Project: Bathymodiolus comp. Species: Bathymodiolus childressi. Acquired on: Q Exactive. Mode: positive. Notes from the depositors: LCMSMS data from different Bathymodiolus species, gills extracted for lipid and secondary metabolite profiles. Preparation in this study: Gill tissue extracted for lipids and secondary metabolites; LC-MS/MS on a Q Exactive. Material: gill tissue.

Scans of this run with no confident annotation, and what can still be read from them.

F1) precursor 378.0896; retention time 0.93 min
66.881 : 2
70.066 : 2
110.027 : 3
116.071 : 2
127.033 : 88 <C5H7N2S+>
128.036 : 2
139.033 : 2
145.060 : 2
154.043 : 2
156.059 : 1
168.077 : 14 <C7H10N3O2+>
170.092 : 3
175.119 : 7 <C6H15N4O2+>
177.033 : 2
197.008 : 2
200.049 : 21 <C7H10N3O2S+>
201.055 : 2
202.064 : 27 <C7H12N3O2S+>
234.036 : 100 <C7H12N3O2S2+>
235.039 : 4
267.032 : 4
268.035 : 2
269.028 : 40
270.030 : 5
275.063 : 2
289.001 : 5
321.068 : 3
378.090 : 20 <C12H20N5O5S2+ (precursor)>
Ion C12H20N5O5S2+, likely [M+H]+ of C12H19N5O5S2; structure open.
Ranked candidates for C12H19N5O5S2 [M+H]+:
- Cn1cnc(SSCC(N)C(=O)NCC(=O)O)c1CC(N)C(=O)O (in silico) (16%)
- not listed (84%)

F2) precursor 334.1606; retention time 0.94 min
70.066 : 21 <C4H8N+>
84.045 : 8 <C4H6NO+>
84.081 : 5 <C5H10N+>
90.055 : 3
98.985 : 3
116.071 : 100 <C5H10NO2+>
117.074 : 3
118.086 : 4 <C5H12NO2+>
127.032 : 2
128.071 : 3
130.050 : 11 <C5H8NO3+>
146.060 : 4
159.092 : 6 <C10H11N2+>
159.112 : 3
160.097 : 25 <C7H14NO3+>
175.119 : 10
188.071 : 81 <C11H10NO2+>
189.074 : 4
202.064 : 13
205.097 : 8 <C11H13N2O2+>
205.118 : 36 <C8H17N2O4+>
225.102 : 5
227.102 : 13 <C10H15N2O4+>
228.086 : 3
271.131 : 3
277.114 : 5
287.098 : 3
316.150 : 6
Ion formula probably C13H24N3O7+.

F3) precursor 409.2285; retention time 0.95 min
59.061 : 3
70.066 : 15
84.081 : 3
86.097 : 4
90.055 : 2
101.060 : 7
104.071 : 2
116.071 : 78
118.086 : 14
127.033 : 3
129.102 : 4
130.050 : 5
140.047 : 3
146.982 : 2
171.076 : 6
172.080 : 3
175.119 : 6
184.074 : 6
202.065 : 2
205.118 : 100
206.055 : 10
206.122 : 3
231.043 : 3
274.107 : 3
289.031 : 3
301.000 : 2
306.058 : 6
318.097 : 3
The ion at 205.118 would be the monomer if this is a proton-bound dimer. Small ions: 118.086 C5H12NO2+, 116.071 C5H10NO2+, 101.060 C5H9O2+, 70.066 C4H8N+. Possible markers: 70.066 (proline immonium).

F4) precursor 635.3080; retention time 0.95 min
67.023 : 1
67.027 : 3
70.066 : 6 <C4H8N+>
84.081 : 22 <C5H10N+>
86.097 : 3
116.071 : 14 <C5H10NO2+>
129.102 : 1
175.118 : 4
184.074 : 4
205.118 : 47 <C8H17N2O4+>
206.122 : 2
227.101 : 14
245.098 : 6 <C6H17N2O8+>
271.113 : 4 <C20H15O+>
316.135 : 10
342.114 : 2
342.150 : 32 <C23H20NO2+>
343.152 : 3
414.172 : 1
431.200 : 100
432.202 : 10
635.308 : 3 <C34H43N4O8+ (precursor)>
Ion formula probably C34H43N4O8+. The call may need more than this one scan.

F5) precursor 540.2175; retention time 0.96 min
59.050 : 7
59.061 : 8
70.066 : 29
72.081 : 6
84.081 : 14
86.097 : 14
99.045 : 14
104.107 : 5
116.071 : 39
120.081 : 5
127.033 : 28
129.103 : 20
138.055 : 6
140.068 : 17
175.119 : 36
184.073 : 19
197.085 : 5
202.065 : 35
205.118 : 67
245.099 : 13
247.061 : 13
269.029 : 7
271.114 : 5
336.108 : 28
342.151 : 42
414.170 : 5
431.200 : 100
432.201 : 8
Small ions: 138.055 C7H8NO2+, 129.103 C6H13N2O+, 120.081 C8H10N+, 116.071 C5H10NO2+, 99.045 C5H7O2+, 86.097 C5H12N+, 84.081 C5H10N+, 72.081 C4H10N+, 70.066 C4H8N+. Possible markers: 70.066 (proline immonium).

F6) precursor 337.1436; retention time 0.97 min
59.061 : 6 <C2H7N2+>
67.036 : 6
70.066 : 15 <C4H8N+>
84.081 : 6 <C5H10N+>
86.097 : 4 <C5H12N+>
116.071 : 18 <C5H10NO2+>
118.087 : 4 <C5H12NO2+>
123.117 : 3 <C9H15+>
127.033 : 5 <C5H7N2S+>
129.102 : 5 <C6H13N2O+>
137.095 : 74 <C7H11N3+•>
177.102 : 3 <C10H13N2O+>
191.067 : 4
221.044 : 12
222.045 : 7 <C8H8N5OS+>
245.098 : 11 <C13H15N3S+•>
246.101 : 8
247.024 : 4
247.060 : 54
248.062 : 39 <C12H12N2O2S+•>
249.057 : 16 <C11H11N3O2S+•>
263.111 : 7
264.111 : 3
272.969 : 7
276.128 : 4 <C13H18N5S+ loss of CH3NO2>
290.980 : 4
292.122 : 7
337.144 : 100 <C14H21N6O2S+ (precursor)>
Ion formula probably C14H21N6O2S+. This ion alone may not settle the call.

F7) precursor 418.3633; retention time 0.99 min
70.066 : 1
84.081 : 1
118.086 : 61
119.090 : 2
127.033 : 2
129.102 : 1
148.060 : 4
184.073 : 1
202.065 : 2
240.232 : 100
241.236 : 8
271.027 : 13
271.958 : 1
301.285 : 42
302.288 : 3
Tentative formulas, best first: C22H48N3O4+ 0.62. Assuming C22H48N3O4+: peaks explained: 301.285 C17H37N2O2+, 240.232 C15H30NO+, 118.086 C5H12NO2+.

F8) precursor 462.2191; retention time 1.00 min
58.066 : 8 <C3H8N+>
70.066 : 10 <C4H8N+>
84.081 : 7 <C5H10N+>
116.071 : 32 <C5H10NO2+>
118.086 : 5 <C5H12NO2+>
128.071 : 19 <C6H10NO2+>
160.121 : 5
161.128 : 6 <C7H17N2O2+>
173.092 : 100 <C7H13N2O3+>
184.060 : 7 <C8H10NO4+>
199.108 : 11 <C9H15N2O3+>
201.087 : 10 <C8H13N2O4+>
202.040 : 6
205.118 : 40 <C8H17N2O4+>
217.981 : 18
239.103 : 15 <C11H15N2O4+>
244.129 : 5 <C10H18N3O4+>
262.140 : 21 <C10H20N3O5+>
263.979 : 26
281.989 : 60
284.125 : 6 <C12H18N3O5+>
284.165 : 6
284.258 : 6
286.181 : 15
302.135 : 18 <C12H20N3O6+>
314.980 : 5
373.172 : 11 <C15H25N4O7+ loss of C3H7NO2>
390.003 : 13
Ion C18H32N5O9+, likely [M+H]+ of C18H31N5O9; structure open. A better scan would help confirm this.
Ranked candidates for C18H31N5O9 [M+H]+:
- Ala-gamma-Glu-meso-Dap-Ala, CC(N)C(=O)NC(CCC(=O)NC(CCCC(N)C(=O)O)C(=O)NC(C)C(=O)O)C(=O)O (28%)
- not listed (72%)

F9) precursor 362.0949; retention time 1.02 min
59.061 : 28 <C2H7N2+>
70.066 : 14 <C4H8N+>
71.061 : 10 <C3H7N2+>
84.081 : 13 <C5H10N+>
86.097 : 9 <C5H12N+>
118.086 : 24 <C5H12NO2+>
127.033 : 77 <C5H7N2S+>
129.066 : 18 <C5H9N2O2+>
129.102 : 10 <C6H13N2O+>
136.062 : 60
139.032 : 11 <C6H7N2S+>
156.059 : 20 <C6H10N3S+>
161.038 : 15 <C5H9N2O2S+>
197.086 : 57
202.064 : 100 <C7H12N3O2S+>
234.037 : 22 <C7H12N3O2S2+>
241.075 : 41
246.101 : 9
246.972 : 16 <C6H5N3O4S2+•>
247.024 : 10 <C11H9N3S2+•>
247.086 : 17 <C8H15N4O3S+>
252.980 : 19
254.117 : 10
270.991 : 15
271.027 : 8
290.178 : 12
315.134 : 26
318.173 : 46
Ion formula probably C12H20N5O4S2+. This ion alone may not settle the call.

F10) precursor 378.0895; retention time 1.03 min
70.066 : 3
110.027 : 2
116.071 : 2
127.033 : 92 <C5H7N2S+>
139.032 : 2
145.061 : 3
154.043 : 3
168.077 : 15 <C7H10N3O2+>
170.093 : 3
175.119 : 3
177.033 : 1
184.073 : 2
200.049 : 18 <C7H10N3O2S+>
201.056 : 1
202.064 : 29 <C7H12N3O2S+>
215.018 : 1
234.036 : 100 <C7H12N3O2S2+>
235.040 : 3
241.033 : 2
264.040 : 2
267.031 : 3
268.035 : 1
269.028 : 31
270.031 : 4
275.063 : 2
289.000 : 4
321.068 : 2
378.090 : 19 <C12H20N5O5S2+ (precursor)>
Ion C12H20N5O5S2+, likely [M+H]+ of C12H19N5O5S2; structure open.
Ranked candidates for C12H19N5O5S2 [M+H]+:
- Cn1cnc(SSCC(N)C(=O)NCC(=O)O)c1CC(N)C(=O)O (in silico) (16%)
- not listed (84%)

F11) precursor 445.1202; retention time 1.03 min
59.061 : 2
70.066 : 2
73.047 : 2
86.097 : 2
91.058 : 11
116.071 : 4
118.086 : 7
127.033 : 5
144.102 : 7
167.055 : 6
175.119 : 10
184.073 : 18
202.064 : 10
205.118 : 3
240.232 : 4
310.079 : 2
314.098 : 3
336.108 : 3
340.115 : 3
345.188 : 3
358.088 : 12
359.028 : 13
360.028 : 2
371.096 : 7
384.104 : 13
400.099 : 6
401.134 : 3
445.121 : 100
Small ions: 118.086 C5H12NO2+, 116.071 C5H10NO2+, 86.097 C5H12N+, 70.066 C4H8N+.

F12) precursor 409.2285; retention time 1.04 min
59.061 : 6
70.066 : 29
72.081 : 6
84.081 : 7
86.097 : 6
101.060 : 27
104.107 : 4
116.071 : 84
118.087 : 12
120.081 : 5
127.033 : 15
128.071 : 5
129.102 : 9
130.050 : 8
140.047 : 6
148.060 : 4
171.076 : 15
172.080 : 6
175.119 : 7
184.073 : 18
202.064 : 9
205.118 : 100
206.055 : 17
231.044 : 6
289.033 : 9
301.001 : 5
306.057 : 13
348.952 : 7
The ion at 205.118 would be the monomer if this is a proton-bound dimer. Small ions: 130.050 C5H8NO3+, 129.102 C6H13N2O+, 128.071 C6H10NO2+, 120.081 C8H10N+, 118.087 C5H12NO2+, 116.071 C5H10NO2+, 101.060 C5H9O2+, 86.097 C5H12N+, 84.081 C5H10N+, 72.081 C4H10N+, 70.066 C4H8N+, 59.061 C2H7N2+. Possible markers: 70.066 (proline immonium).

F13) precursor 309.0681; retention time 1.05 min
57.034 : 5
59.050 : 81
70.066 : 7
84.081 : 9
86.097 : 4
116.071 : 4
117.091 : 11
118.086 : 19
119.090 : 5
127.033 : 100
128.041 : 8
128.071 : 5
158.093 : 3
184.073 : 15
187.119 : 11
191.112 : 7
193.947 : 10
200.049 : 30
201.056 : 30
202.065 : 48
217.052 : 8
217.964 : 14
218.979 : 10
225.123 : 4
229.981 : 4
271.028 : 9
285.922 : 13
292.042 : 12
Mass differences fit NH3 to 292.042. Small ions: 128.071 C6H10NO2+, 118.086 C5H12NO2+, 84.081 C5H10N+, 70.066 C4H8N+.

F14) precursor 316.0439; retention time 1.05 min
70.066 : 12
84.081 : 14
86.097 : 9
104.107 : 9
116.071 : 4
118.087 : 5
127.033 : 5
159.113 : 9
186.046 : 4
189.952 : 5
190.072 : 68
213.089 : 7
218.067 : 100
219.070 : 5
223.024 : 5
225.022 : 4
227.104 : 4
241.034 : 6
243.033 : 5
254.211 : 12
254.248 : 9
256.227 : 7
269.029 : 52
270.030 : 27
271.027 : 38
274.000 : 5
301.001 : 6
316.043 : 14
Mass differences fit H3PO4 to 218.067. Small ions: 104.107 C5H14NO+, 86.097 C5H12N+, 84.081 C5H10N+, 70.066 C4H8N+.

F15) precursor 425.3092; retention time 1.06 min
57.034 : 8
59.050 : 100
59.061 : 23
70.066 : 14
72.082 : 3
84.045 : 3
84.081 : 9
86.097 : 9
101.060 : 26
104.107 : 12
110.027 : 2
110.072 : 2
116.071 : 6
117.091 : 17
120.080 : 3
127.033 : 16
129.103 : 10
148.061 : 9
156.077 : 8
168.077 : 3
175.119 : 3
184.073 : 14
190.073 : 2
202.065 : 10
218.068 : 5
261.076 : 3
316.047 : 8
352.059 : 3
Small ions: 156.077 C6H10N3O2+, 129.103 C6H13N2O+, 117.091 C6H13O2+, 116.071 C5H10NO2+, 104.107 C5H14NO+, 101.060 C5H9O2+, 86.097 C5H12N+, 84.081 C5H10N+, 70.066 C4H8N+.
